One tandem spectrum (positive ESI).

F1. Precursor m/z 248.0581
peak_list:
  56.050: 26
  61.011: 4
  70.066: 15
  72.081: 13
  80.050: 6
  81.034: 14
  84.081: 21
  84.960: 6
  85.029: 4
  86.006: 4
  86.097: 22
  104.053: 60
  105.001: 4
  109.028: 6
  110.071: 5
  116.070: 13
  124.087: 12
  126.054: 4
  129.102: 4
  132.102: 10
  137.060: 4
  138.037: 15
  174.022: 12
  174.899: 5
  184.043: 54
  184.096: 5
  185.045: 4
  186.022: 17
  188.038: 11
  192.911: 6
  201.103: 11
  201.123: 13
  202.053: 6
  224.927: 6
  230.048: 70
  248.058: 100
Precursor loses H2O to 230.048, C2H4O2 to 188.038, CH2O2 + H2O to 184.043. Fragments: 230.048 C9H12NO4S+, 184.043 C8H10NO2S+, 104.053 C4H10NS+, 86.097 C5H12N+, 84.081 C5H10N+, 56.050 C3H6N+. C9H14NO5S+; most likely C9H13NO5S as [M+H]+. No structure assigned. Likely class: Carboxylic acids and derivatives. (p = 0.77). RT 0.7 min.
Possible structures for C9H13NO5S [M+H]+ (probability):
CSCCC(NC(=O)C=CC(=O)O)C(=O)O: 0.21
none of these: 0.79

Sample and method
Source: Mus musculus
Mass spectrometer: Q Exactive
Preparation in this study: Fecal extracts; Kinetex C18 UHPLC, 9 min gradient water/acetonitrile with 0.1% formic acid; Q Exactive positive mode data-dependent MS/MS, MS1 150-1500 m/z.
Strain: C57BL/6N
Material: feces
Method: C18 UHPLC, Q Exactive, positive mode
Title: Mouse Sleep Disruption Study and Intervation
